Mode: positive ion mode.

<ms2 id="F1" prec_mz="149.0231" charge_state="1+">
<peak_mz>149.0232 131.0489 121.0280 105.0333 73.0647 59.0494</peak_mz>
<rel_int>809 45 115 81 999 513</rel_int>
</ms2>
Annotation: Composition C8H5O3+; not identified further. A better scan would help confirm this. Some main peaks are unassigned, so the spectrum may be mixed. tR 11.0 min.

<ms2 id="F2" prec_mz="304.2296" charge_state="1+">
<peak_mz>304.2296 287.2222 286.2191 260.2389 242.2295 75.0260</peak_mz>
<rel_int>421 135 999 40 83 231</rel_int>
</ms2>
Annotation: Mass differences fit H2O to 286.2191. Ranked ion formulas (unconfirmed): C16H34NO2S+ 0.39. tR 11.0 min.

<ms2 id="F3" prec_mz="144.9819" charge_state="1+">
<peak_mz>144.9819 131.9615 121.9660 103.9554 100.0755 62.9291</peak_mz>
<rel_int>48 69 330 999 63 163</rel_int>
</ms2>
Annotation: Reads as inorganic or metal-containing ion. Confidence 0.80. tR 11.1 min.

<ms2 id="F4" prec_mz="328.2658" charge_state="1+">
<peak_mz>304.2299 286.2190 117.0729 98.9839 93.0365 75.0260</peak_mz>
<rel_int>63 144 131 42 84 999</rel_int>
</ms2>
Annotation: Mass differences fit C3H6 to 286.2190. Ranked ion formulas (unconfirmed): C19H38NOS+ 0.15. tR 11.1 min.

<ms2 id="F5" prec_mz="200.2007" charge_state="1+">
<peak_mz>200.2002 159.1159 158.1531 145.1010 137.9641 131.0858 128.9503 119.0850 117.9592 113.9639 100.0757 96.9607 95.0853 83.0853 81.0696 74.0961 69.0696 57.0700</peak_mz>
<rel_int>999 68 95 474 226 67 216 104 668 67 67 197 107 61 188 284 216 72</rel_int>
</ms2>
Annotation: C12H26NO+; most likely C12H25NO as [M+H]+. No structure assigned. Some main peaks are unassigned, so the spectrum may be mixed. tR 11.1 min.

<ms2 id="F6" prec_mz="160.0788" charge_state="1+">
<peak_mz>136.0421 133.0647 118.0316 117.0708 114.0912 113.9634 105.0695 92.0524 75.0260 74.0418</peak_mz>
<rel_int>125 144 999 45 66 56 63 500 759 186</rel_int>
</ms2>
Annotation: Best ion formula, uncertain: C7H14NOS+. Confidence 0.57. tR 11.1 min.
Peak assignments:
- 118.0316 C4H8NOS+ (C3H6 lost)
- 114.0912 C6H12NO+ (CH2S lost)
- 92.0524 C3H10NS+ (C4H4O lost)
- 75.0260 C3H7S+ (C4H7NO lost)

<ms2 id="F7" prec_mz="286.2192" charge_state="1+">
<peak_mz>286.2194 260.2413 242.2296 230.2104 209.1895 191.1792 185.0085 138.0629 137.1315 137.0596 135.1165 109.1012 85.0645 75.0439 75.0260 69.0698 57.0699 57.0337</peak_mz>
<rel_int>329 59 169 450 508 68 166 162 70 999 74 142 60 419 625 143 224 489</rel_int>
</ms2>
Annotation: Mass differences fit CO2 to 242.2296. Small ions: 109.1012 C8H13+, 85.0645 C5H9O+, 75.0439 C3H7O2+, 69.0698 C5H9+, 57.0699 C4H9+, 57.0337 C3H5O+. tR 11.1 min.

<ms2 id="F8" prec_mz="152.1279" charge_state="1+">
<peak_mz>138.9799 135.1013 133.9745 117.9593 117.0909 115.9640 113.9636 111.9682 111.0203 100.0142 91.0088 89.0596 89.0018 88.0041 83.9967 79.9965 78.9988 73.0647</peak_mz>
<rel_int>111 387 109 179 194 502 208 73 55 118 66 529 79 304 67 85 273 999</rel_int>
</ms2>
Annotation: Tentatively 2-(2-Ethoxyethoxy)ethanol, CCOCCOCCO (C6H14O3, [M+NH4]+). Confidence 0.67. tR 11.1 min.
Structure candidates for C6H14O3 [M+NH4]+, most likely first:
- 67% 2-(2-Ethoxyethoxy)ethanol, CCOCCOCCO
- 33% other
Peak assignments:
- 135.1013 C6H15O3+ (NH3 lost)
- 117.0909 C6H13O2+ (H2O + NH3 lost)
- 89.0596 C4H9O2+ (C2H9NO lost)
- 73.0647 C4H9O+ (C2H9NO2 lost)

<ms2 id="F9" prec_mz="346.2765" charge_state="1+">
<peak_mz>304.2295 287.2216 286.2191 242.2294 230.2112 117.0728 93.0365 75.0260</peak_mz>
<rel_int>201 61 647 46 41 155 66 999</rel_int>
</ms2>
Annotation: Mass differences fit C3H6 to 304.2295. Ranked ion formulas (unconfirmed): C19H40NO2S+ 0.75. If right, neutral C19H39NO2S, [M+H]+. Under C19H40NO2S+: peaks explained: 304.2295 C16H34NO2S+, 286.2191 C16H32NOS+, 230.2112 C13H28NO2+, 117.0728 C6H13S+, 93.0365 C3H9OS+, 75.0260 C3H7S+. tR 11.1 min.

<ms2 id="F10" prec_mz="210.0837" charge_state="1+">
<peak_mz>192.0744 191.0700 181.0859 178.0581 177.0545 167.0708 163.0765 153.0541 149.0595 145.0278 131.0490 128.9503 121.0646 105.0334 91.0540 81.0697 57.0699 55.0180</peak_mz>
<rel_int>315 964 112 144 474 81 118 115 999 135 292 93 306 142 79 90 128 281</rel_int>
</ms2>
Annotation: Tentatively Sinapaldehyde, COc1cc(C=CC=O)cc(OC)c1O (C11H12O4, [M+H]+). What was isolated is the M+1 isotope of that ion. Confidence 0.69. tR 11.1 min.

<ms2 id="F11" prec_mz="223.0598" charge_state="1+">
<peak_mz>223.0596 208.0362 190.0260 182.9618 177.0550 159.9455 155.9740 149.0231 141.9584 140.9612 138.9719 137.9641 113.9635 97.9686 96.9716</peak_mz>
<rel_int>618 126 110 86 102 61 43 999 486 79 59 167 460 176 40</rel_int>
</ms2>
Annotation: C11H11O5+; most likely C11H10O5 as [M+H]+. No structure assigned. Confidence 0.77. tR 11.2 min.
Structure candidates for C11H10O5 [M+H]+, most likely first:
- 4% ethyl 2-(1,3-benzodioxol-5-yl)-2-oxoacetate, CCOC(=O)C(=O)c1ccc2c(c1)OCO2
- 4% 2-(2-oxopropoxycarbonyl)benzoic acid, CC(=O)COC(=O)c1ccccc1C(=O)O
- 4% 2-(oxiran-2-ylmethoxycarbonyl)benzoic acid, O=C(O)c1ccccc1C(=O)OCC1CO1
- 88% other
Peak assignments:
- 223.0596 C11H11O5+ (precursor)
- 208.0362 C10H8O5+•
- 190.0260 C10H6O4+•
- 177.0550 C10H9O3+ (CH2O2 lost)
- 149.0231 C8H5O3+ (C3H6O2 lost)

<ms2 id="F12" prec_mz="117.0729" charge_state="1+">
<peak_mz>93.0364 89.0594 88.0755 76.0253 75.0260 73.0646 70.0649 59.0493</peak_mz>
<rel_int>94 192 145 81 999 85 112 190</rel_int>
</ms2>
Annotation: Mass differences fit C3H6 to 75.0260. tR 11.2 min.

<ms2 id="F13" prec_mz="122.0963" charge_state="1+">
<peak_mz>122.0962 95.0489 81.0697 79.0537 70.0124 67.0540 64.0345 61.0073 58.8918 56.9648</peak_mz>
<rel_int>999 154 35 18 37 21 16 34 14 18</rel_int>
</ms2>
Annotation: Best ion formula, uncertain: C8H12N+. tR 11.2 min.

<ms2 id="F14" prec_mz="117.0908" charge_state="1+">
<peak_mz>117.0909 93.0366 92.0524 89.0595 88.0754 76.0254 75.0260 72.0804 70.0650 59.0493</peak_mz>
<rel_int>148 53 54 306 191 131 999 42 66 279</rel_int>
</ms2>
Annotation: Composition C6H13O2+; not identified further. This ion alone may not settle the call. Some main peaks are unassigned, so the spectrum may be mixed. tR 11.2 min.

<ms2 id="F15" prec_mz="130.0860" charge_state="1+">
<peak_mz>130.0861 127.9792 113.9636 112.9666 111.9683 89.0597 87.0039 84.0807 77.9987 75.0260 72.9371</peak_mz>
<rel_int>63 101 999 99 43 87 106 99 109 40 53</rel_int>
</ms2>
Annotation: Composition C6H12NO2+; not identified further. Some main peaks are unassigned, so the spectrum may be mixed. tR 11.2 min.

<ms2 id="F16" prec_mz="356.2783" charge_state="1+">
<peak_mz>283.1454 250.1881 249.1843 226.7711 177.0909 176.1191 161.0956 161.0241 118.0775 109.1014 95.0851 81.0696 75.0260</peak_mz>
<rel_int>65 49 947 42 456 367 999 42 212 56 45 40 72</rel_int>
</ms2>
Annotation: Tentatively 1,4-bis(2-tert-butylperoxypropan-2-yl)benzene, CC(C)(C)OOC(C)(C)c1ccc(C(C)(C)OOC(C)(C)C)cc1 (C20H34O4, [M+NH4]+). Confidence 0.56. tR 11.2 min.
Structure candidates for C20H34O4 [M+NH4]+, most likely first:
- 56% 1,4-bis(2-tert-butylperoxypropan-2-yl)benzene, CC(C)(C)OOC(C)(C)c1ccc(C(C)(C)OOC(C)(C)C)cc1
- 44% other
Peak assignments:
- 177.0909 C11H13O2+
- 176.1191 C12H16O+•
- 161.0956 C11H13O+
- 118.0775 C9H10+•
- 109.1014 C8H13+
- 95.0851 C7H11+
- 81.0696 C6H9+

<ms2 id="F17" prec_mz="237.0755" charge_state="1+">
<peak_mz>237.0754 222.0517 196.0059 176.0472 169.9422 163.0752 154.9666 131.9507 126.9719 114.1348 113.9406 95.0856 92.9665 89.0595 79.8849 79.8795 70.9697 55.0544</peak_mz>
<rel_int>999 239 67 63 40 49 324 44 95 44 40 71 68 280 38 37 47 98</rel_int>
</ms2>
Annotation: Composition C12H13O5+; not identified further. A better scan would help confirm this. tR 11.2 min.

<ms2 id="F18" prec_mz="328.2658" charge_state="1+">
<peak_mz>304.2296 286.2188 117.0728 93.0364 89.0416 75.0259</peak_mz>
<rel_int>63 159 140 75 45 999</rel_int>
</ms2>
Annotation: Mass differences fit C3H6 to 286.2188. Ranked ion formulas (unconfirmed): C19H38NOS+ 0.56. If right, neutral C19H37NOS, [M+H]+. Under C19H38NOS+: fragments: 286.2188 C16H32NOS+, 117.0728 C6H13S+, 93.0364 C3H9OS+, 89.0416 C4H9S+, 75.0259 C3H7S+. tR 11.2 min.

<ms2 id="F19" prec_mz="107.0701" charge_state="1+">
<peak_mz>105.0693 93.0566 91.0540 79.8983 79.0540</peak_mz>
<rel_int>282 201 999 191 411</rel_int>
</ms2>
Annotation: Best ion formula, uncertain: C4H11O3+. A better scan would help confirm this. Some main peaks are unassigned, so the spectrum may be mixed. tR 11.2 min.

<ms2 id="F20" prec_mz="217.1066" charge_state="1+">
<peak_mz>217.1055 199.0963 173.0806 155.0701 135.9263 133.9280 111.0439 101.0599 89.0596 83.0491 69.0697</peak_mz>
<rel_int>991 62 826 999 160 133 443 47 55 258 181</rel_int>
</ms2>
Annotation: [M+H]+ of C10H16O5; a weak lead is Lactone G (AA-DEG), O=C1CCCCC(=O)OCCOCCO1 or something close to it. Confidence 0.66. tR 11.3 min.
Structure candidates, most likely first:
- 46% Lactone G (AA-DEG), O=C1CCCCC(=O)OCCOCCO1 as [M+H]+
- 7% bis(2-hydroxyethyl) hexanedioate, O=C(CCCCC(=O)OCCO)OCCO as [M+H-H2O]+
- 6% 6-[2-(2-hydroxyethoxy)ethoxy]-6-oxohexanoic acid, O=C(O)CCCCC(=O)OCCOCCO as [M+H-H2O]+
- 41% other
Peak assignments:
- 217.1055 C10H17O5+ (precursor)
- 199.0963 C10H15O4+ (H2O lost)
- 173.0806 C8H13O4+ (C2H4O lost)
- 155.0701 C8H11O3+ (C2H6O2 lost)
- 111.0439 C6H7O2+
- 101.0599 C5H9O2+
- 89.0596 C4H9O2+
- 83.0491 C5H7O+
- 69.0697 C5H9+

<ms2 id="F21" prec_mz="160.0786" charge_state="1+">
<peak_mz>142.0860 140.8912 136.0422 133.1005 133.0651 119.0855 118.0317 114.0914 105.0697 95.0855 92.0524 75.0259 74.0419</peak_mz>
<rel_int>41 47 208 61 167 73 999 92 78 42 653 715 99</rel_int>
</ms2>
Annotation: Best ion formula, uncertain: C7H14NOS+. Confidence 0.57. tR 11.3 min.
Peak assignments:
- 118.0317 C4H8NOS+ (C3H6 lost)
- 114.0914 C6H12NO+ (CH2S lost)
- 95.0855 C7H11+ (H3NOS lost)
- 92.0524 C3H10NS+ (C4H4O lost)
- 75.0259 C3H7S+ (C4H7NO lost)

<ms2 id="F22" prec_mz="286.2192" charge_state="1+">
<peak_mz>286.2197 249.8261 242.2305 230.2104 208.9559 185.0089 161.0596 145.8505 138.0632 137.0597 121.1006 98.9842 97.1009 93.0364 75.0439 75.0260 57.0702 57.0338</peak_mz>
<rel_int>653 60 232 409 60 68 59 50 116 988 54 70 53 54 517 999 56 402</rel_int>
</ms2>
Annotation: Mass differences fit CO2 to 242.2305. Small ions: 97.1009 C7H13+, 75.0439 C3H7O2+, 57.0702 C4H9+, 57.0338 C3H5O+. tR 11.3 min.

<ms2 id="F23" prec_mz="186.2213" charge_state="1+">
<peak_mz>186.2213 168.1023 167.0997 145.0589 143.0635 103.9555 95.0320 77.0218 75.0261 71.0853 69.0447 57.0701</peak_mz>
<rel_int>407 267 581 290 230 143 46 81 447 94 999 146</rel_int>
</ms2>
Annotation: Best ion formula, uncertain: C12H28N+. This spectrum alone may not be enough to confirm it. Some main peaks are unassigned, so the spectrum may be mixed. tR 11.3 min.

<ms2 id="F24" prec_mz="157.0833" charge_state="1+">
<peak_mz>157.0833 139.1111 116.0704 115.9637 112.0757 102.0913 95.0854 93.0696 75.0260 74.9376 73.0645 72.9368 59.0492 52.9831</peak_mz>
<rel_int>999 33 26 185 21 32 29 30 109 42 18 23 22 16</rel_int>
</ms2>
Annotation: Composition C6H14NaO3+; not identified further. This ion alone may not settle the call. tR 11.3 min.

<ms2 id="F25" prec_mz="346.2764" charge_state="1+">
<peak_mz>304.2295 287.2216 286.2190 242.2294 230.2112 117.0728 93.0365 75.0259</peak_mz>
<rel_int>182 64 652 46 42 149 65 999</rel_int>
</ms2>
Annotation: Mass differences fit C3H6 to 304.2295. Ranked ion formulas (unconfirmed): C19H40NO2S+ 0.88. If right, neutral C19H39NO2S, [M+H]+. Under C19H40NO2S+: fragment formulas: 304.2295 C16H34NO2S+, 286.2190 C16H32NOS+, 230.2112 C13H28NO2+, 117.0728 C6H13S+, 93.0365 C3H9OS+, 75.0259 C3H7S+. tR 11.3 min.

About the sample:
Listed for the study as a whole: Aspergillaceae sp., Meruliaceae sp.
Mass spectrometer: Q Exactive Plus
Study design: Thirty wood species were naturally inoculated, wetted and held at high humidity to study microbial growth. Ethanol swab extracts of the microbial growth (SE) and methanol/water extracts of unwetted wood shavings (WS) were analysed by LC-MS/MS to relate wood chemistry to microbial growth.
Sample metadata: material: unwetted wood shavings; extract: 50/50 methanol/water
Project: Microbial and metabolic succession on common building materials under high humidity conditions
